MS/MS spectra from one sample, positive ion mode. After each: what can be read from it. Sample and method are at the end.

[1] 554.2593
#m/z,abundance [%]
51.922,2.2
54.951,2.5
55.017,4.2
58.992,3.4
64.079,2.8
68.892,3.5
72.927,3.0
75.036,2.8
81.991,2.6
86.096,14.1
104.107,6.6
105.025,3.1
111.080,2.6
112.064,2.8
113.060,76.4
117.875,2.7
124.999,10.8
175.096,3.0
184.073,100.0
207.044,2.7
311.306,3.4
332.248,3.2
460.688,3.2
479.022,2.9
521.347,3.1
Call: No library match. No formula scored well. By mass alone: 113.060 C6H9O2+, 104.107 C5H14NO+, 86.096 C5H12N+. Observed at 1038 s.

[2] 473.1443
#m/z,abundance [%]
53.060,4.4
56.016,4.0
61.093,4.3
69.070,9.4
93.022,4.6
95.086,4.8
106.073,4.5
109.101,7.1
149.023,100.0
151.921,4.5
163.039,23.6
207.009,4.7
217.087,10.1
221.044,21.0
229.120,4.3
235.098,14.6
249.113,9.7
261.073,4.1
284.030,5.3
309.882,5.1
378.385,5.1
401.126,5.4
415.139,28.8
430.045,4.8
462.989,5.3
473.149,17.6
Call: Best ion formula, uncertain: C24H25O10+. (p = 0.72). Observed at 1039 s.
Fragment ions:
69.070 C5H9+
95.086 C7H11+
109.101 C8H13+
149.023 C8H5O3+
163.039 C9H7O3+
221.044 C11H9O5+
249.113 C14H17O4+
415.139 C22H23O8+ (loss of C2H2O2)
473.149 C24H25O10+ (precursor)
Chance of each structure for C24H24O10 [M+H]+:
O=C1OCCOCCOC(=O)c2ccc(cc2)C(=O)OCCOCCOC(=O)c2ccc1cc2: 41%
O=C1OCCOCCOC(=O)c2ccccc2C(=O)OCCOCCOC(=O)c2ccccc21: 10%
none of these: 49%

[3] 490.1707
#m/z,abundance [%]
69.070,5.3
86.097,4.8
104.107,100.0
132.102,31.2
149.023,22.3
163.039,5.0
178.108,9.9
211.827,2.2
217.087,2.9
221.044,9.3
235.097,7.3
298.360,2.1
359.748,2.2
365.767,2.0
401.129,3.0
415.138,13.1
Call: Best ion formula, uncertain: C24H28NO10+. This ion alone may not settle the call. (p = 0.71). Observed at 1039 s.
Fragment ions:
69.070 C5H9+
149.023 C8H5O3+
163.039 C9H7O3+
178.108 C7H16NO4+
221.044 C11H9O5+
235.097 C13H15O4+
415.138 C22H23O8+ (loss of C2H5NO2)

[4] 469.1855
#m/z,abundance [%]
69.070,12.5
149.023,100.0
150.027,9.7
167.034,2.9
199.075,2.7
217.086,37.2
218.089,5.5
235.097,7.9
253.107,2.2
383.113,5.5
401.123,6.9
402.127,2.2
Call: Best ion formula, uncertain: C26H29O8+. (p = 0.58). Observed at 1042 s.
Fragment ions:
69.070 C5H9+
149.023 C8H5O3+
217.086 C13H13O3+
235.097 C13H15O4+
383.113 C21H19O7+ (loss of C5H10O)
401.123 C21H21O8+ (loss of C5H8)

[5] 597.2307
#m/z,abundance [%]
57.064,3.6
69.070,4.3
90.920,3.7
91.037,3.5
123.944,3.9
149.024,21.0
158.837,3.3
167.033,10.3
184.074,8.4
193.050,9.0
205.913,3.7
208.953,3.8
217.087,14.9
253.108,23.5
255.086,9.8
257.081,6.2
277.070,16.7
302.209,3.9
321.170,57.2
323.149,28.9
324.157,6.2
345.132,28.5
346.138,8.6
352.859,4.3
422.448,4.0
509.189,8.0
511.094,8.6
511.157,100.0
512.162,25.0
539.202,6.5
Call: C30H38NaO11+; most likely C30H38O11 as [M+Na]+. No structure assigned. This ion alone may not settle the call. (p = 0.88). Observed at 1045 s.
Fragment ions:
69.070 C5H9+
149.024 C8H5O3+
167.033 C8H7O4+
193.050 C10H9O4+
255.086 C12H15O6+
257.081 C15H13O4+
277.070 C14H13O6+
321.170 C18H25O5+
323.149 C17H23O6+
511.157 C25H28NaO10+ (loss of C5H10O)

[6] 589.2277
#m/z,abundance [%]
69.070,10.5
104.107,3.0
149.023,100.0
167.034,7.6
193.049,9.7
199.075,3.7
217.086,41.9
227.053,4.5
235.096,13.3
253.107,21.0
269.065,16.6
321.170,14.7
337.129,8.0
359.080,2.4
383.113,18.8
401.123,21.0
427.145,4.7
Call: C30H37O12+; most likely C30H36O12 as [M+H]+. No structure assigned. (p = 0.81). Observed at 1048 s.
Fragment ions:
69.070 C5H9+
149.023 C8H5O3+
167.034 C8H7O4+
193.049 C10H9O4+
217.086 C13H13O3+
235.096 C13H15O4+
253.107 C13H17O5+
269.065 C12H13O7+
321.170 C18H25O5+
337.129 C17H21O7+
383.113 C21H19O7+
401.123 C21H21O8+

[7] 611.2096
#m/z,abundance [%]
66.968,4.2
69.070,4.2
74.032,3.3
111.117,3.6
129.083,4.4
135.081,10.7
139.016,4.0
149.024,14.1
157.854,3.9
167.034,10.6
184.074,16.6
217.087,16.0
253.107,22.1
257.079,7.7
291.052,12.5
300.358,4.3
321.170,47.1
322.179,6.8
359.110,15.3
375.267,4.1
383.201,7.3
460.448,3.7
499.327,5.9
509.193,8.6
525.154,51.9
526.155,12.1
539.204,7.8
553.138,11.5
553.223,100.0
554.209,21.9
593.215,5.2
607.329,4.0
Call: Composition C30H36NaO12+; not identified further. This scan alone may not settle the call. Observed at 1049 s.

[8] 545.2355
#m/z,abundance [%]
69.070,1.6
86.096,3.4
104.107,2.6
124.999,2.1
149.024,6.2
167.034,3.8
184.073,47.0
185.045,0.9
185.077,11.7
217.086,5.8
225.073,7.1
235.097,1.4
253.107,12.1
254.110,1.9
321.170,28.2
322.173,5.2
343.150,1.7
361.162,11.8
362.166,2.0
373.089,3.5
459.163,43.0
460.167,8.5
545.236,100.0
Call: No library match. No formula scored well. By mass alone: 104.107 C5H14NO+, 86.096 C5H12N+. Observed at 1050 s.

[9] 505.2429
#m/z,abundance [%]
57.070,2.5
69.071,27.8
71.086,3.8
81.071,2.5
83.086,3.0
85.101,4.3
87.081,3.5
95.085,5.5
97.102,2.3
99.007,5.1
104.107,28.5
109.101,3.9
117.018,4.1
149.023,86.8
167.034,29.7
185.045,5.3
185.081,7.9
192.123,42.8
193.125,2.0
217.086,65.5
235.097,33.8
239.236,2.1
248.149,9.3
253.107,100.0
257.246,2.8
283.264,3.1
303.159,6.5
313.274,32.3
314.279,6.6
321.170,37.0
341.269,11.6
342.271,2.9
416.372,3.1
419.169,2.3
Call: Best ion formula, uncertain: C27H37O9+. (p = 0.64). Observed at 1051 s.
Fragment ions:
69.071 C5H9+
85.101 C6H13+
95.085 C7H11+
99.007 C4H3O3+
117.018 C4H5O4+
149.023 C8H5O3+
167.034 C8H7O4+
185.045 C8H9O5+
185.081 C9H13O4+
217.086 C13H13O3+
235.097 C13H15O4+
253.107 C13H17O5+
303.159 C18H23O4+
321.170 C18H25O5+

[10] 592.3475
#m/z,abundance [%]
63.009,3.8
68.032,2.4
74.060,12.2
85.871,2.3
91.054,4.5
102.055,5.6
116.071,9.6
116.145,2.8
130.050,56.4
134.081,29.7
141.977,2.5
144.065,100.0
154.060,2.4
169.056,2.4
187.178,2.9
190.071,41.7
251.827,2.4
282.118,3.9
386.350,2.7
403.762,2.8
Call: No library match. Candidate ion formulas, none certain: C32H50NO9+ (73% of fragment height). If C32H50NO9+: fragment formulas: 190.071 C7H12NO5+, 91.054 C7H7+. Observed at 1051 s.

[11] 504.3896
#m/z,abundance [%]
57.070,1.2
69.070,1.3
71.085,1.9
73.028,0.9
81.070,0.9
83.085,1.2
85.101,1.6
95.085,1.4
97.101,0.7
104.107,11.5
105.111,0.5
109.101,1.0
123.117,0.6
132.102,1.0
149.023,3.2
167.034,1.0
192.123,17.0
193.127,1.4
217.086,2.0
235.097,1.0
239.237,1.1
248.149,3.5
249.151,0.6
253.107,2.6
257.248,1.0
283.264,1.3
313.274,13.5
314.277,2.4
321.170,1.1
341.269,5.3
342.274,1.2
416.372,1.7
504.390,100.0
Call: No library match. Candidate ion formulas, none certain: C27H54NO7+ (83% of fragment height). If C27H54NO7+: peaks explained: 416.372 C24H50NO4+, 341.269 C20H37O4+, 313.274 C19H37O3+, 257.248 C16H33O2+, 253.107 C13H17O5+, 248.149 C11H22NO5+, 239.237 C16H31O+, 235.097 C13H15O4+, 217.086 C13H13O3+, 192.123 C8H18NO4+, 167.034 C8H7O4+, 149.023 C8H5O3+, 109.101 C8H13+, 97.101 C7H13+, 95.085 C7H11+, 85.101 C6H13+, 83.085 C6H11+, 81.070 C6H9+, 73.028 C3H5O2+, 71.085 C5H11+, 69.070 C5H9+, 57.070 C4H9+. Observed at 1051 s.

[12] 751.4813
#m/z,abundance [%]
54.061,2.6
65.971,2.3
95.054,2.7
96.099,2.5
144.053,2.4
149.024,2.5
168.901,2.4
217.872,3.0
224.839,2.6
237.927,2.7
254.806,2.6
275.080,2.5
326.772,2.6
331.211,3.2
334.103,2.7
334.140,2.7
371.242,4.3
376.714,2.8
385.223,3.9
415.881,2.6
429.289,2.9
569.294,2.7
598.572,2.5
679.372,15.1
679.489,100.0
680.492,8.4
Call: Composition C36H72NaO14+; not identified further. This ion alone may not settle the call. Observed at 1055 s.

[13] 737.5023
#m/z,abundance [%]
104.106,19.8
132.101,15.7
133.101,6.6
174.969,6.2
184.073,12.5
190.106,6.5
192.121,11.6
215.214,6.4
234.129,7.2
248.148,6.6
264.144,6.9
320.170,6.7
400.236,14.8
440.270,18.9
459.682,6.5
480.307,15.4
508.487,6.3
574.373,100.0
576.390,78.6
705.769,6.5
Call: Best ion formula, uncertain: C36H74NaO13+. This ion alone may not settle the call. Observed at 1057 s.

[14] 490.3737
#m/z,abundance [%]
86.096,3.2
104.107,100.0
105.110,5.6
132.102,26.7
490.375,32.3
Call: Likely LDGCC 16:0, CCCCCCCCCCCCCCCC(=O)OCC(O)COC(OCC[N+](C)(C)C)C(=O)[O-] or a close isomer (C26H51NO7, [M+H]+). (p = 0.84). Observed at 1065 s.
Fragment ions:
104.107 C5H14NO+
132.102 C6H14NO2+
490.375 C26H52NO7+ (precursor)
Chance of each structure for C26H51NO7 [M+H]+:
LDGCC 16:0, CCCCCCCCCCCCCCCC(=O)OCC(O)COC(OCC[N+](C)(C)C)C(=O)[O-]: 84%
none of these: 16%

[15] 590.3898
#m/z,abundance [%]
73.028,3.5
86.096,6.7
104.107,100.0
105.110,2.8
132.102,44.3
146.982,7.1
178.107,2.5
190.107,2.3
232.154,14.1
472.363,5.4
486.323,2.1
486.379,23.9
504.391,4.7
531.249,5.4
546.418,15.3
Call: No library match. Candidate ion formulas, none certain: C30H56NO10+ (69% of fragment height). If C30H56NO10+: fragment formulas: 504.391 C27H54NO7+, 486.379 C27H52NO6+, 472.363 C26H50NO6+, 232.154 C11H22NO4+. Observed at 1073 s.

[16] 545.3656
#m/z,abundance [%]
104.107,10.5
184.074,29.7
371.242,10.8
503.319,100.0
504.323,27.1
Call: C27H54NaO9+; most likely C27H54O9 as [M+Na]+. No structure assigned. Class: Organooxygen compounds. This ion alone may not settle the call. (p = 0.84). Observed at 1075 s.
Fragment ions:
184.074 C9H12O4+•
503.319 C24H48NaO9+ (loss of C3H6)

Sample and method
Source given for the study: environmental samples
MS platform: Q Exactive
Preparation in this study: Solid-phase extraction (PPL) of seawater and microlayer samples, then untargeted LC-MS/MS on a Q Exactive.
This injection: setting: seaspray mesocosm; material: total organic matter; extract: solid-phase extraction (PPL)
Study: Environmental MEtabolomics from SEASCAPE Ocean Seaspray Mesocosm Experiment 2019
